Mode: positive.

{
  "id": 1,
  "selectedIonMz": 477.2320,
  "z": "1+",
  "ms2": {"53.027": 4,"89.060": [9, "C4H9O2+"],"121.959": 2,"133.086": [3, "C6H13O3+"],"227.767": 2,"282.686": 2,"477.232": [100, "C20H38NaO11+ (precursor)"]}
}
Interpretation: Ion C20H38NaO11+, likely [M+Na]+ of C20H38O11; structure open. This ion alone may not settle the call. Retention time: 3.7 min. Collision energy 30.

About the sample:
Instrument: Thermo Orbitrap Exploris 120
Material: sterilized milk culture
Group: thermophile
Strain: isolate FR1
Method: positive ion mode
Treatment: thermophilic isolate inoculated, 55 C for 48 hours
Sample: chromatography: Reversed phase; ACQUITY UPLC HSS T3 (150 x 2.1mm,1.8um)
Title: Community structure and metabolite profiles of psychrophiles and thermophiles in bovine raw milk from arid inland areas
